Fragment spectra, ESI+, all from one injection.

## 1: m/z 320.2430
71.0859 17 C5H11+
93.0700 18 C7H9+
99.0806 18 C6H11O+
121.1013 68 C9H13+
139.1119 36 C9H15O+
143.0705 23 C7H11O3+
151.1119 20 C10H15O+
167.1069 100 C10H15O2+
185.1175 31
249.1853 22 C16H25O2+
Result: A weak lead: FA 16:1;O3, C16H30O5, [M+NH4]+. tR 8.0 min.

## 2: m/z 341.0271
58.9955 9 C2H3S+
86.9901 5 C3H3OS+
97.0651 4 C6H9O+
105.0005 5 C3H5O2S+
237.0335 19 C10H9N2O3S+
253.9944 58 C10H8NO3S2+
279.9970 7 C11H8N2O3S2+•
295.0211 48 C12H11N2O3S2+
296.0292 4
341.0266 100 C13H13N2O5S2+ (precursor)
Result: Likely formula C13H12N2O5S2 ([M+H]+, ion C13H13N2O5S2+). Likely class: Carboxylic acids and derivatives. tR 8.1 min.

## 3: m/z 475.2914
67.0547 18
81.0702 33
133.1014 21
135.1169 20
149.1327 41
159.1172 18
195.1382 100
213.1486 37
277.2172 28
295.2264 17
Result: Tentative formulas, best first: C24H43O9+, score 0.72; C25H47O4S2+, score 0.10. The first would be C24H42O9 as [M+H]+. Assuming C24H43O9+: peaks explained: 295.2264 C18H31O3+, 277.2172 C18H29O2+, 213.1486 C12H21O3+, 195.1382 C12H19O2+, 159.1172 C12H15+, 149.1327 C11H17+, 135.1169 C10H15+, 133.1014 C10H13+, 81.0702 C6H9+, 67.0547 C5H7+. tR 8.1 min.

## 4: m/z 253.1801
67.0547 11 C5H7+
71.0859 100 C5H11+
99.0806 68 C6H11O+
101.0599 15 C5H9O2+
109.1015 12 C8H13+
123.0806 14 C8H11O+
137.0963 17 C9H13O+
193.1590 12 C13H21O+
221.1541 32 C14H21O2+
253.1805 12 C15H25O3+ (precursor)
Result: A weak lead: FA 14:3;O methyl ester, C15H24O3, [M+H]+. tR 8.1 min.

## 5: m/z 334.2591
70.0653 6
81.0702 12 C6H9+
97.0653 6 C6H9O+
102.0919 7
113.0597 8 C6H9O2+
130.0653 100
137.1328 11 C10H17+
139.0752 12 C8H11O2+
153.0919 6 C9H13O2+
202.1076 8
Result: Tentative composition C17H36NO5+. This scan alone may not settle the call. tR 8.2 min.

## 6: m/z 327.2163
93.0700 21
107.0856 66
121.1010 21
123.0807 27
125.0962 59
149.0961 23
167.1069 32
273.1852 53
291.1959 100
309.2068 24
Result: Precursor loses H2O to 309.2068, 2 H2O to 291.1959, 3 H2O to 273.1852. Small ions: 149.0961 C10H13O+, 125.0962 C8H13O+, 123.0807 C8H11O+, 121.1010 C9H13+, 107.0856 C8H11+, 93.0700 C7H9+. tR 8.2 min.

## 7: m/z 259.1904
71.0859 98 C5H11+
83.0857 47 C6H11+
93.0700 40 C7H9+
99.0807 81 C6H11O+
107.0857 37 C8H11+
139.1120 60 C9H15O+
149.1326 50 C11H17+
205.1589 68 C14H21O+
223.1696 100 C14H23O2+
259.1905 70 C14H27O4+ (precursor)
Result: A weak lead: FA 14:1;O2, C14H26O4, [M+H]+. tR 8.3 min.

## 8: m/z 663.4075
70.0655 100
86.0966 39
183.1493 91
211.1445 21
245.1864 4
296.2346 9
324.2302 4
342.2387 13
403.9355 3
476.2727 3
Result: Small ions: 86.0966 C5H12N+, 70.0655 C4H8N+. Often a marker: 86.0966 (leucine or isoleucine immonium), 70.0655 (proline immonium); isomers are possible. Tentative formulas, best first: C32H59N2O12+, score 0.19. tR 8.3 min.

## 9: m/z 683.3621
70.0655 51 C4H8N+
72.0811 21 C4H10N+
86.0966 30 C5H12N+
116.0708 2
133.0608 6 C4H9N2O3+
213.0875 10 C9H13N2O4+
230.1139 100 C9H16N3O4+
355.1871 5
Result: Tentative composition C31H51N6O11+. tR 8.3 min.

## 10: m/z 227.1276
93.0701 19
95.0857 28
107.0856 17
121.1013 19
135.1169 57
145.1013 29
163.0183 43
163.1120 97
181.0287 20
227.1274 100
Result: Precursor loses CH2O2 + H2O to 163.1120, C5H8O4 to 95.0857. Small ions: 163.1120 C11H15O+, 135.1169 C10H15+, 121.1013 C9H13+, 107.0856 C8H11+, 95.0857 C7H11+, 93.0701 C7H9+. tR 8.4 min.

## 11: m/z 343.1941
113.0420 33 C6H9S+
125.0421 31 C7H9S+
165.0736 16 C10H13S+
169.0684 21 C9H13OS+
187.0788 25 C9H15O2S+
195.0838 27 C11H15OS+
251.1466 28 C15H23OS+
289.1611 14
307.1728 100 C18H27O2S+
343.1945 25 C18H31O4S+ (precursor)
Result: Tentative composition C18H31O4S+. tR 8.4 min.

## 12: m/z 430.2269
81.0702 43 C6H9+
97.1014 36 C7H13+
123.0805 41 C8H11O+
125.0962 47 C8H13O+
189.1122 39 C9H17O4+
193.1225 62 C12H17O2+
211.1333 54 C12H19O3+
273.1851 41 C18H25O2+
291.1958 100 C18H27O3+
309.2064 71 C18H29O4+
Result: Likely formula C21H35NO6S ([M+H]+, ion C21H36NO6S+). tR 8.4 min.

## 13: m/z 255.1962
71.0859 25 C5H11+
85.1014 100 C6H13+
95.0854 34 C7H11+
107.0855 24 C8H11+
113.0962 93 C7H13O+
121.1013 31 C9H13+
177.1638 27 C13H21+
187.1483 25 C14H19+
205.1589 42 C14H21O+
223.1695 77 C14H23O2+
Result: Likely formula C15H26O3 ([M+H]+, ion C15H27O3+). tR 8.4 min.

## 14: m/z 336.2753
71.0860 19 C5H11+
99.0806 19 C6H11O+
113.0962 20 C7H13O+
139.1117 18 C9H15O+
163.1483 19 C12H19+
177.1638 23 C13H21+
205.1588 39 C14H21O+
223.1695 100 C14H23O2+
241.1798 44 C14H25O3+
255.1956 29 C15H27O3+
Result: Likely formula C17H34O5 ([M+NH4]+, ion C17H38NO5+). tR 8.4 min.

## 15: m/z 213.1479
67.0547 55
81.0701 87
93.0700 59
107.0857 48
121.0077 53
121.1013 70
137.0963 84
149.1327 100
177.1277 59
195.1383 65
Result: Precursor loses H2O to 195.1383, 2 H2O to 177.1277, CH2O2 + H2O to 149.1327. Small ions: 149.1327 C11H17+, 137.0963 C9H13O+, 121.1013 C9H13+, 107.0857 C8H11+, 93.0700 C7H9+, 81.0701 C6H9+, 67.0547 C5H7+. tR 8.5 min.

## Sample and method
Source given for the study: 818|Bacteroides thetaiotaomicron
MS platform: Q Exactive
Study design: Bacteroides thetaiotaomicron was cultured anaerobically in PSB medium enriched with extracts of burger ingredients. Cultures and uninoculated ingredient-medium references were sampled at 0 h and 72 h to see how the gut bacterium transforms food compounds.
Extract: C18 SPE, methanol-water (1:1)
Treatment: Lettuce extract
Method: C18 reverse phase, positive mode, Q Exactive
Time: 72 h
Medium: PSB
Data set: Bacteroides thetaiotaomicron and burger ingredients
